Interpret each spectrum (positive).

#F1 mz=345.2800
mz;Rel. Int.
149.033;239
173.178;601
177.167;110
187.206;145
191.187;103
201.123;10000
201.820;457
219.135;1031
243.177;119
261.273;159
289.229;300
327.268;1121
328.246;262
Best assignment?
Ion formula C23H37O2+; adduct and structure open. This scan alone may not settle the call. Much of the strong signal is not assigned to this ion. Observed at 1889 s.

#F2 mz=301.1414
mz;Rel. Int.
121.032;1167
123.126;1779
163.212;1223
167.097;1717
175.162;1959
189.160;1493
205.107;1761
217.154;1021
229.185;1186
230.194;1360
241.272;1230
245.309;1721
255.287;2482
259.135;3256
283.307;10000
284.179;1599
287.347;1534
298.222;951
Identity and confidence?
Best ion formula, uncertain: C16H22NaO4+. This scan alone may not settle the call. Observed at 1900 s.

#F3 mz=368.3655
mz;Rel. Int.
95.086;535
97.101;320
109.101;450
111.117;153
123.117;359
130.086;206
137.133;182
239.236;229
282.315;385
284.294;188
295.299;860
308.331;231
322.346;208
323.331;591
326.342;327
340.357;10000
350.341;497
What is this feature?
By mass alone: 95.086 C7H11+. Ranked ion formulas (unconfirmed): C22H46N3O+ (91% of fragment height). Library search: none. Observed at 1919 s.

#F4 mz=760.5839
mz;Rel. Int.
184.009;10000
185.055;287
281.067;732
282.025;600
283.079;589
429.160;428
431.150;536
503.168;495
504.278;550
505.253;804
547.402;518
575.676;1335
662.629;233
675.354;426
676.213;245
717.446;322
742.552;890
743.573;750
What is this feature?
Ion formula C42H83NO8P+; adduct and structure open. Observed at 1923 s.

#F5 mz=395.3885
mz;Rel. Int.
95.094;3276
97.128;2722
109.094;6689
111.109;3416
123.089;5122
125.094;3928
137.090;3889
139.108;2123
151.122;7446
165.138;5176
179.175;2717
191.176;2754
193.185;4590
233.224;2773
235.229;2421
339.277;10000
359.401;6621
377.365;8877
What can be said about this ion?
Ion formula C26H51O2+; adduct and structure open. This scan alone may not settle the call. Much of the strong signal is not assigned to this ion. Observed at 1925 s.

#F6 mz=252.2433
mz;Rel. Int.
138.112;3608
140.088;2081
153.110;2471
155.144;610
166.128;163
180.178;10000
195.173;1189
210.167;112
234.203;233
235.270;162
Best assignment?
Ion formula C15H30N3+; adduct and structure open. This scan alone may not settle the call. Much of the strong signal is not assigned to this ion. Observed at 1926 s.

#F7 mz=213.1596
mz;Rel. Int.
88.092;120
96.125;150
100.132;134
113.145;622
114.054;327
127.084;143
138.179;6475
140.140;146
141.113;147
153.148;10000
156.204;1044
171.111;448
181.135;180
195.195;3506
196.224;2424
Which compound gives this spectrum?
Ion formula C11H21N2O2+; adduct and structure open. This scan alone may not settle the call. Much of the strong signal is not assigned to this ion. Observed at 1931 s.

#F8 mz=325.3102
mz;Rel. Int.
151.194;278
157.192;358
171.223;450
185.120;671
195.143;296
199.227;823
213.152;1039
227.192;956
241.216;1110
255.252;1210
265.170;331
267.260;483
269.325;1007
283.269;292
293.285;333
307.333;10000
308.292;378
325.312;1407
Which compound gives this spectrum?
Ion formula C21H41O2+; adduct and structure open. This scan alone may not settle the call. Much of the strong signal is not assigned to this ion. Observed at 1942 s.

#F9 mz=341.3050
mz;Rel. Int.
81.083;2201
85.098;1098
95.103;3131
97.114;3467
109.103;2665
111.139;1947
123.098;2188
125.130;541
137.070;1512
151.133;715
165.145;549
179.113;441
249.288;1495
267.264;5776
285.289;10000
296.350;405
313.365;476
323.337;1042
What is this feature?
Best ion formula, uncertain: C21H41O3+. Much of the strong signal is not assigned to this ion. Observed at 1944 s.

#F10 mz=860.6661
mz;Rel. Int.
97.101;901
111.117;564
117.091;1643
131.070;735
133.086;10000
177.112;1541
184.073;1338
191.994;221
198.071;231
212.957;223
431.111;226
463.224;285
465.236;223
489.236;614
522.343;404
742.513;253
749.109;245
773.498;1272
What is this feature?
[M+NH4]+ of C44H90O14; a weak lead is CCCCCCCCCCCCCCCCCCOCCOCCOCCOCCOCCOCCOCCOCCOCCOCCOCCOCCOCCO or something close to it. Estimated probability 0.52. Observed at 1944 s.
Structure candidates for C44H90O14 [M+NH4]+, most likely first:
  CCCCCCCCCCCCCCCCCCOCCOCCOCCOCCOCCOCCOCCOCCOCCOCCOCCOCCOCCO (0.52)
  none of these (0.48)
Peaks:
  184.073 = C9H12O4+•
  177.112 = C8H17O4+
  133.086 = C6H13O3+
  131.070 = C6H11O3+
  117.091 = C6H13O2+
  111.117 = C8H15+
  97.101 = C7H13+

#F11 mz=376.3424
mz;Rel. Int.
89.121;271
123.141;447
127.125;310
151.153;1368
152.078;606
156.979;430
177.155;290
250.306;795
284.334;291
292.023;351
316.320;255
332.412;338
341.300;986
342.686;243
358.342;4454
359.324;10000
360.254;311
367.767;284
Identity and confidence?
Best ion formula, uncertain: C21H46NO4+. This scan alone may not settle the call. Observed at 1949 s.

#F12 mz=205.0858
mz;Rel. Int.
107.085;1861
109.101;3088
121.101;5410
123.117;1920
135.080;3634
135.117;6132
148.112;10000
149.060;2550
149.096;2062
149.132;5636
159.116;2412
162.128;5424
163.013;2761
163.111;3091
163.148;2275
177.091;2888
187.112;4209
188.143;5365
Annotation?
Best ion formula, uncertain: C12H13O3+. This spectrum alone may not be enough to confirm it. Observed at 1951 s.

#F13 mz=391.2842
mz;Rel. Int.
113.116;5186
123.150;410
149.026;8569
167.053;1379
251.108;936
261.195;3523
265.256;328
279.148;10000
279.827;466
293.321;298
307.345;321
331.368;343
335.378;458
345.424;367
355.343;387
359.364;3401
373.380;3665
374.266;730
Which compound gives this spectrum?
Best ion formula, uncertain: C24H39O4+. Much of the strong signal is not assigned to this ion. Observed at 1960 s.

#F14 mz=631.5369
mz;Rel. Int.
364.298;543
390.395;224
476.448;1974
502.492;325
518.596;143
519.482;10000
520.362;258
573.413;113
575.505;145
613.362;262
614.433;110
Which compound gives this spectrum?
Reads as inorganic or metal-containing ion. This scan alone may not settle the call. Estimated probability 0.78. Observed at 1984 s.

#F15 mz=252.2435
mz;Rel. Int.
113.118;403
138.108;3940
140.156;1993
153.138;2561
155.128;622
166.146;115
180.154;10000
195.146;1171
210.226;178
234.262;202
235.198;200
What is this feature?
Ion formula C15H30N3+; adduct and structure open. This scan alone may not settle the call. Much of the strong signal is not assigned to this ion. Observed at 1993 s.

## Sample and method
Organism: Homo sapiens
Mass spectrometer: LTQ Orbitrap Velos
Extract: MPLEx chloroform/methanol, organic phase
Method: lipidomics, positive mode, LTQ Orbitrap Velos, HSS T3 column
Treatment: mock infection
Time: 36 h
Material: primary human airway epithelial cells
Project: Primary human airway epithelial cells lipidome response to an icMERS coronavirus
